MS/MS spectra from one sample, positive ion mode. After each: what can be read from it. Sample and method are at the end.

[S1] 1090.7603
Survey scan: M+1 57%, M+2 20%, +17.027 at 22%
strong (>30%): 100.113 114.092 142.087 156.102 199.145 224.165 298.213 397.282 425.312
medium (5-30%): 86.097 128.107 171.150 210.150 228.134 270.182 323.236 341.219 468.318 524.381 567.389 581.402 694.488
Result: Likely formula C55H99N11O11 ([M+H]+, ion C55H100N11O11+). Estimated probability 0.78. RT 1.6 min.
Structure candidates for C55H99N11O11 [M+H]+, most likely first: CCC1NC(=O)CN(C)C(=O)C(C(C)C)N(C)C(=O)C(CC(C)C)N(C)C(=O)C(CC(C)C)N(C)C(=O)C(C)NC(=O)C(C)NC(=O)C(CC(C)C)N(C)C(=O)C(C(C)C)NC(=O)C(CC(C)C)N(C)C(=O)CN(C)C1=O, p=17%; none of these, p=83%
Peak formulas, by exact mass: 86.097 = C5H12N+; 100.113 = C6H14N+; 114.092 = C6H12NO+; 128.107 = C7H14NO+; 142.087 = C7H12NO2+; 156.102 = C8H14NO2+; 171.150 = C9H19N2O+; 199.145 = C10H19N2O2+; 210.150 = C12H20NO2+; 224.165 = C13H22NO2+; 228.134 = C10H18N3O3+; 270.182 = C13H24N3O3+; 298.213 = C15H28N3O3+; 323.236 = C21H29N3+•

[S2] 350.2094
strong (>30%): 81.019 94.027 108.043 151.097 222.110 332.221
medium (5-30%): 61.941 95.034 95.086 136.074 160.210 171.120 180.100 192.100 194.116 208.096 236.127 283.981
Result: The ion is C18H33KNO3+. This ion alone may not settle the call. The spectrum may be mixed. RT 1.6 min.

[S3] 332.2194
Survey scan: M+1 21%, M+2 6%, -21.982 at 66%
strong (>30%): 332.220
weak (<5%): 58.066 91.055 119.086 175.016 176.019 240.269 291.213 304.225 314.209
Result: The ion is C18H31NNaO3+. This ion alone may not settle the call. Estimated probability 0.94. RT 1.6 min.
Peak formulas, by exact mass: 58.066 = C3H8N+; 91.055 = C7H7+; 119.086 = C9H11+; 304.225 = C17H31NNaO2+; 314.209 = C18H29NNaO2+; 332.220 = C18H31NNaO3+ (precursor)

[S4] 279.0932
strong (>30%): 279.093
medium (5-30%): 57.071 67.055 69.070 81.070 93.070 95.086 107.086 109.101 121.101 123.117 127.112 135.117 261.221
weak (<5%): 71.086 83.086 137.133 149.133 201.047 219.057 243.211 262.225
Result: The ion is C18H16OP+. The spectrum may be mixed. RT 1.6 min.

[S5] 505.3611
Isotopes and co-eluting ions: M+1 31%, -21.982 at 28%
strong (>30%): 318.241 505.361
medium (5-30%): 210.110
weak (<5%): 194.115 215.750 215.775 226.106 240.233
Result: Best ion formula, uncertain: C27H50N2NaO5+. Estimated probability 0.58. RT 1.7 min.
Peak formulas, by exact mass: 210.110 = C9H17NNaO3+; 226.106 = C9H17NNaO4+; 318.241 = C18H33NNaO2+; 505.361 = C27H50N2NaO5+ (precursor)

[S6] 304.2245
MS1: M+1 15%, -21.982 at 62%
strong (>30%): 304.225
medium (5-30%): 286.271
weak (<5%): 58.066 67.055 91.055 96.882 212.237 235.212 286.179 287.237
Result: The ion is C17H31NNaO2+. This ion alone may not settle the call. Estimated probability 0.93. RT 1.7 min.
Peak formulas, by exact mass: 58.066 = C3H8N+; 67.055 = C5H7+; 91.055 = C7H7+; 212.237 = C14H30N+; 304.225 = C17H31NNaO2+ (precursor)

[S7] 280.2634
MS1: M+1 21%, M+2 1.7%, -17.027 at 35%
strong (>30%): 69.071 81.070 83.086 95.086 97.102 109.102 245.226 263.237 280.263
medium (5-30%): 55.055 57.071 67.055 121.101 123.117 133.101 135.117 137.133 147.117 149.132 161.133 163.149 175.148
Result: The ion is C18H34NO+. Estimated probability 1.00. RT 1.7 min.
Peak formulas, by exact mass: 55.055 = C4H7+; 57.071 = C4H9+; 67.055 = C5H7+; 69.071 = C5H9+; 81.070 = C6H9+; 83.086 = C6H11+; 95.086 = C7H11+; 97.102 = C7H13+; 109.102 = C8H13+; 121.101 = C9H13+; 123.117 = C9H15+; 133.101 = C10H13+; 135.117 = C10H15+; 137.133 = C10H17+; 147.117 = C11H15+; 149.132 = C11H17+; 163.149 = C12H19+; 245.226 = C18H29+; 263.237 = C18H31O+; 280.263 = C18H34NO+ (precursor)

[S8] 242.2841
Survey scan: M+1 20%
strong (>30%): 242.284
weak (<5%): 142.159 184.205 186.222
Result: Likely Tetrabutylammonium, CCCC[N+](CCCC)(CCCC)CCCC or a close isomer (C16H36N, [M]+). Estimated probability 0.88. RT 1.8 min.
Structure candidates for C16H36N [M]+, most likely first: Tetrabutylammonium, CCCC[N+](CCCC)(CCCC)CCCC, p=48%; none of these, p=52%
Peak formulas, by exact mass: 142.159 = C9H20N+; 186.222 = C12H28N+; 242.284 = C16H36N+ (precursor)

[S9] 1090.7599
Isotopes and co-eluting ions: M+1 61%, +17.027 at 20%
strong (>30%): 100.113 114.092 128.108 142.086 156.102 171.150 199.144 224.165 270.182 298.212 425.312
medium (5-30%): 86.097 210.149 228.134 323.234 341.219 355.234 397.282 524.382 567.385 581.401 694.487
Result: Likely formula C55H99N11O11 ([M+H]+, ion C55H100N11O11+). Estimated probability 0.78. RT 1.8 min.
Structure candidates for C55H99N11O11 [M+H]+, most likely first: CCC1NC(=O)CN(C)C(=O)C(C(C)C)N(C)C(=O)C(CC(C)C)N(C)C(=O)C(CC(C)C)N(C)C(=O)C(C)NC(=O)C(C)NC(=O)C(CC(C)C)N(C)C(=O)C(C(C)C)NC(=O)C(CC(C)C)N(C)C(=O)CN(C)C1=O, p=17%; none of these, p=83%
Peak formulas, by exact mass: 86.097 = C5H12N+; 100.113 = C6H14N+; 114.092 = C6H12NO+; 128.108 = C7H14NO+; 142.086 = C7H12NO2+; 156.102 = C8H14NO2+; 171.150 = C9H19N2O+; 199.144 = C10H19N2O2+; 210.149 = C12H20NO2+; 224.165 = C13H22NO2+; 228.134 = C10H18N3O3+; 270.182 = C13H24N3O3+; 323.234 = C18H31N2O3+

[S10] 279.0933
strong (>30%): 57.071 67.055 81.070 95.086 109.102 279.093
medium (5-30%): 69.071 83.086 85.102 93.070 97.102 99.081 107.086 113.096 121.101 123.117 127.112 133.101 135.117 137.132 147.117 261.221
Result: The ion is C18H16OP+. The spectrum may be mixed. RT 1.8 min.

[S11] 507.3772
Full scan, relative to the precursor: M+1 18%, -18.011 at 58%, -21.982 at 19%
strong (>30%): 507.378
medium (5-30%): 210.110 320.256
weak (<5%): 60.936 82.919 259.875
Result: Best ion formula, uncertain: C27H52N2NaO5+. This ion alone may not settle the call. Estimated probability 0.85. RT 1.9 min.
Peak formulas, by exact mass: 210.110 = C9H17NNaO3+; 320.256 = C18H35NNaO2+; 507.378 = C27H52N2NaO5+ (precursor)

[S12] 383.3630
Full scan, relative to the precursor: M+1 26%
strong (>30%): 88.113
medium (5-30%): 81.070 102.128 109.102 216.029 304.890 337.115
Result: Best ion formula, uncertain: C23H47N2O2+. Estimated probability 0.70. RT 1.9 min.
Peak formulas, by exact mass: 81.070 = C6H9+; 88.113 = C5H14N+; 102.128 = C6H16N+; 109.102 = C8H13+

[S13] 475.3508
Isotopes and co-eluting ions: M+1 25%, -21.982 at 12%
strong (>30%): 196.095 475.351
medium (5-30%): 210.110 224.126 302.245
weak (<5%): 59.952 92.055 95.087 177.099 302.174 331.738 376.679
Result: Tentative formulas, best first: C26H48N2NaO4+ (score 0.09, explains 74%). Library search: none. RT 1.9 min.

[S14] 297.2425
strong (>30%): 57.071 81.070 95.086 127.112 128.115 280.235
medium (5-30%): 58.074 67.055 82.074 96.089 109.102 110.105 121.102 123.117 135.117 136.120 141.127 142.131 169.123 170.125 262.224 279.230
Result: The ion is C18H33O3+. This scan alone may not settle the call. Estimated probability 0.93. The spectrum may be mixed. RT 1.9 min.
Peak formulas, by exact mass: 57.071 = C4H9+; 67.055 = C5H7+; 81.070 = C6H9+; 95.086 = C7H11+; 109.102 = C8H13+; 121.102 = C9H13+; 123.117 = C9H15+; 127.112 = C8H15O+; 135.117 = C10H15+; 141.127 = C9H17O+; 169.123 = C10H17O2+

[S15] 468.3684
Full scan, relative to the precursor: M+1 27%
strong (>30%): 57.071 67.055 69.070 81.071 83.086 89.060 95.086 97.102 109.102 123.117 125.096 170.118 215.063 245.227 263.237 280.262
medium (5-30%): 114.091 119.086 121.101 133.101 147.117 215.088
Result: Best ion formula, uncertain: C27H50NO5+. Estimated probability 0.70. RT 2.0 min.
Structure candidates for C27H49NO5 [M+H]+, most likely first: Panclicin E, CCCCCCCCCCCCC1C(=O)OC1CC(CCCCCCC)OC(=O)CNC=O, p=4%; CCCCCCC(O)CC=CCCCCCCCC(=O)NC(=O)CCCCCCCC(=O)O (in silico), p=4%; CCCCCCCCCCCCCC(CC1OC(=O)C1CCCCCC)OC(=O)CNC=O, p=3%; none of these, p=89%
Peak formulas, by exact mass: 57.071 = C4H9+; 67.055 = C5H7+; 69.070 = C5H9+; 81.071 = C6H9+; 83.086 = C6H11+; 95.086 = C7H11+; 97.102 = C7H13+; 109.102 = C8H13+; 114.091 = C6H12NO+; 119.086 = C9H11+; 121.101 = C9H13+; 123.117 = C9H15+; 125.096 = C8H13O+; 133.101 = C10H13+; 147.117 = C11H15+; 170.118 = C9H16NO2+; 245.227 = C18H29+; 263.237 = C18H31O+

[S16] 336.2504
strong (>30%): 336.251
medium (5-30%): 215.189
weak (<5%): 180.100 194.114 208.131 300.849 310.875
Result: Best ion formula, uncertain: C18H35NNaO3+. This ion alone may not settle the call. Estimated probability 0.53. The spectrum may be mixed. RT 2.0 min.
Peak formulas, by exact mass: 180.100 = C8H15NNaO2+; 208.131 = C10H19NNaO2+; 336.251 = C18H35NNaO3+ (precursor)

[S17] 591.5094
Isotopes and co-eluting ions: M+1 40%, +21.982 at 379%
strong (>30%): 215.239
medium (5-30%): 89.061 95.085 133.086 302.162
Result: Low-mass fragments fit 133.086 C6H13O3+, 95.085 C7H11+, 89.061 C4H9O2+. Possible markers: 133.086 (polyethylene glycol unit), 89.061 (polyethylene glycol unit). Formula: undetermined. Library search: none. RT 2.0 min.

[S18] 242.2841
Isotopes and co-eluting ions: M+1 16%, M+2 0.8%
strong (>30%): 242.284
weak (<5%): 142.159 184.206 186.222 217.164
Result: Likely Tetrabutylammonium, CCCC[N+](CCCC)(CCCC)CCCC or a close isomer (C16H36N, [M]+). Class: Organonitrogen compounds. Estimated probability 0.88. RT 2.0 min.
Structure candidates for C16H36N [M]+, most likely first: Tetrabutylammonium, CCCC[N+](CCCC)(CCCC)CCCC, p=48%; none of these, p=52%
Peak formulas, by exact mass: 142.159 = C9H20N+; 184.206 = C12H26N+; 186.222 = C12H28N+; 242.284 = C16H36N+ (precursor)

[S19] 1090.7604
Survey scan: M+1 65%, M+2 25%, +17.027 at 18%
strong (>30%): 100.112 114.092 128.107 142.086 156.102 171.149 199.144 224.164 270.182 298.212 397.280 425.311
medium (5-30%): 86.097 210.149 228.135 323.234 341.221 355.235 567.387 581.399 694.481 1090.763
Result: Likely formula C55H99N11O11 ([M+H]+, ion C55H100N11O11+). Estimated probability 0.78. RT 2.0 min.
Structure candidates for C55H99N11O11 [M+H]+, most likely first: CCC1NC(=O)CN(C)C(=O)C(C(C)C)N(C)C(=O)C(CC(C)C)N(C)C(=O)C(CC(C)C)N(C)C(=O)C(C)NC(=O)C(C)NC(=O)C(CC(C)C)N(C)C(=O)C(C(C)C)NC(=O)C(CC(C)C)N(C)C(=O)CN(C)C1=O, p=17%; none of these, p=83%
Peak formulas, by exact mass: 86.097 = C5H12N+; 100.112 = C6H14N+; 114.092 = C6H12NO+; 128.107 = C7H14NO+; 142.086 = C7H12NO2+; 156.102 = C8H14NO2+; 171.149 = C9H19N2O+; 199.144 = C10H19N2O2+; 210.149 = C12H20NO2+; 224.164 = C11H20N4O+•; 228.135 = C10H18N3O3+; 270.182 = C13H24N3O3+; 323.234 = C18H31N2O3+; 1090.763 = C55H100N11O11+ (precursor)

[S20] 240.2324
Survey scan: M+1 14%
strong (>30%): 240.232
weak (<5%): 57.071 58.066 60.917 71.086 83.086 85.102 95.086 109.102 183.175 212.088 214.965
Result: The ion is C15H30NO+. Estimated probability 1.00. RT 2.0 min.
Structure candidates, most likely first: Lauric isopropanolamide, CCCCCCCCCCCC(=O)NCC(C)O as [M+H-H2O]+, p=15%; N-cyclopropyldodecanamide, CCCCCCCCCCCC(=O)NC1CC1 as [M+H]+, p=4%; N-(3-hydroxypropyl)dodecanamide, CCCCCCCCCCCC(=O)NCCCO as [M+H-H2O]+, p=4%; none of these, p=77%
Peak formulas, by exact mass: 57.071 = C4H9+; 58.066 = C3H8N+; 71.086 = C5H11+; 83.086 = C6H11+; 85.102 = C6H13+; 95.086 = C7H11+; 109.102 = C8H13+; 183.175 = C12H23O+; 240.232 = C15H30NO+ (precursor)

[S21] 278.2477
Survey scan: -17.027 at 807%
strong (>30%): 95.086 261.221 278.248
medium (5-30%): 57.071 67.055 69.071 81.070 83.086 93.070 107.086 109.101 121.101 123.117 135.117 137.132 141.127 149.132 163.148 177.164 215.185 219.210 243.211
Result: The ion is C18H32NO+. Estimated probability 0.96. RT 2.1 min.
Peak formulas, by exact mass: 57.071 = C4H9+; 67.055 = C5H7+; 69.071 = C5H9+; 81.070 = C6H9+; 83.086 = C6H11+; 93.070 = C7H9+; 95.086 = C7H11+; 107.086 = C8H11+; 109.101 = C8H13+; 121.101 = C9H13+; 123.117 = C9H15+; 135.117 = C10H15+; 137.132 = C10H17+; 141.127 = C9H17O+; 149.132 = C11H17+; 163.148 = C12H19+; 177.164 = C13H21+; 243.211 = C18H27+; 278.248 = C18H32NO+ (precursor)

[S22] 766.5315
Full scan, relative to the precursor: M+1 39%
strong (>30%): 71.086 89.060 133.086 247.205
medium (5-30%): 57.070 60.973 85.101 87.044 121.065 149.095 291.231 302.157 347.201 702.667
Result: [M+NH4]+ of C39H72O13; a weak lead is CCCCCCCCCc1ccc(OCCOCCOCCOCCOCCOCCOCCOCCOCCOCCOCCOCCO)cc1 or something close to it. Class: Phenol ethers. Estimated probability 0.53. RT 2.1 min.
Structure candidates for C39H72O13 [M+NH4]+, most likely first: CCCCCCCCCc1ccc(OCCOCCOCCOCCOCCOCCOCCOCCOCCOCCOCCOCCO)cc1, p=34%; CCCCCCC(C)(C)c1ccc(OCCOCCOCCOCCOCCOCCOCCOCCOCCOCCOCCOCCO)cc1, p=10%; CCC(C)CCC(CC)c1ccc(OCCOCCOCCOCCOCCOCCOCCOCCOCCOCCOCCOCCO)cc1, p=6%; CCCCC(CCCC)c1ccc(OCCOCCOCCOCCOCCOCCOCCOCCOCCOCCOCCOCCO)cc1, p=3%; none of these, p=47%
Peak formulas, by exact mass: 57.070 = C4H9+; 71.086 = C5H11+; 85.101 = C6H13+; 87.044 = C4H7O2+; 89.060 = C4H9O2+; 121.065 = C8H9O+; 133.086 = C6H13O3+; 347.201 = C24H27O2+

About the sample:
Species: Mus musculus
Mass spectrometer: Thermo Q Exactive HF-X Orbitrap
Run details: genotype: p53 K316P mutant; method: reversed phase C18 lipidomics, positive/negative switching; material: liver; strain: C57BL/6J; extract: water/methanol/MTBE liquid-liquid partition; experimental factor(s): p53 K316P m/m
Dataset: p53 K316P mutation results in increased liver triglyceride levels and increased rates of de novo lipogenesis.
